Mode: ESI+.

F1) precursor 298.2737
peak_list = [(280.2635, 100, "C18H34NO+ (H2O lost)"), (281.2669, 25), (81.0700, 20, "C6H9+"), (95.0855, 17, "C7H11+"), (67.0546, 15, "C5H7+"), (69.0702, 14, "C5H9+"), (97.1013, 12, "C7H13+"), (83.0857, 12, "C6H11+"), (109.1013, 11, "C8H13+"), (121.1014, 10, "C9H13+"), (55.0547, 10, "C4H7+"), (250.2525, 10, "C17H32N+ (CH4O2 lost)"), (133.1015, 8, "C10H13+"), (93.0699, 8, "C7H9+"), (135.1172, 7, "C10H15+"), (57.0703, 7, "C4H9+"), (262.2527, 6, "C18H32N+ (2 H2O lost)"), (111.1170, 6, "C8H15+"), (79.0544, 6, "C6H7+"), (119.0858, 6, "C9H11+"), (107.0856, 6, "C8H11+"), (82.0653, 5, "C5H8N+")]
Annotation: Ion C18H36NO2+, likely [M+H]+ of C18H35NO2; structure open. Estimated probability 0.85. Retention time: 277 s.

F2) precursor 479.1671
peak_list = [(479.1672, 100, "C21H25F2N6O3S+ precursor"), (153.0512, 55), (127.0356, 23), (133.0451, 9, "C9H6F+"), (293.0667, 7), (96.0444, 7, "C5H6NO+"), (335.1135, 6), (81.0336, 5, "C5H5O+"), (363.1449, 5), (154.0545, 5), (321.0978, 5), (295.0823, 4), (234.0837, 4), (151.0357, 3), (373.0928, 3, "C18H15F2N4OS+"), (168.0621, 3, "C9H8F2N+"), (153.0232, 3, "C5H5N4S+"), (409.1139, 3, "C18H19F2N4O3S+ (C3H6N2 lost)"), (217.0573, 3), (166.0310, 3), (233.0496, 2), (337.1292, 2)]
Annotation: [M+H]+ of C21H24F2N6O3S; best candidate, uncertain: CCCSc1nc(NC2CC2c2ccc(F)c(F)c2)c2nnn(C3CC(O)C(O)C3O)c2n1. Likely class: Thioethers. Estimated probability 0.66. Retention time: 277 s.
Chance of each structure for C21H24F2N6O3S [M+H]+: CCCSc1nc(NC2CC2c2ccc(F)c(F)c2)c2nnn(C3CC(O)C(O)C3O)c2n1 66%; something else 34%

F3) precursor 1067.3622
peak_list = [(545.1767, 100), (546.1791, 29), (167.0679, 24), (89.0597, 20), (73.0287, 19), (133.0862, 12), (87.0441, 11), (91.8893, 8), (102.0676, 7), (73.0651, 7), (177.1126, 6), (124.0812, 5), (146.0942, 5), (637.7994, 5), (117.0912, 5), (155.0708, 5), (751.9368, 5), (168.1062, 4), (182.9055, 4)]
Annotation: The ion is C46H56F4N12NaO8S2+. This ion alone may not settle the call. Some main peaks are unassigned, so the spectrum may be mixed. Retention time: 280 s.

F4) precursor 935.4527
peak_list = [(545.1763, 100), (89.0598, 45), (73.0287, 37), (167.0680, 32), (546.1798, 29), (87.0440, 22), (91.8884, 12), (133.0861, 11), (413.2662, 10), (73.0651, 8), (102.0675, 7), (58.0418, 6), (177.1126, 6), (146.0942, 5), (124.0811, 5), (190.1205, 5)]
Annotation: By mass alone: 133.0861 C6H13O3+, 89.0598 C4H9O2+, 87.0440 C4H7O2+, 73.0651 C4H9O+, 73.0287 C3H5O2+. Often a marker: 89.0598 (polyethylene glycol unit); isomers are possible. Retention time: 282 s.

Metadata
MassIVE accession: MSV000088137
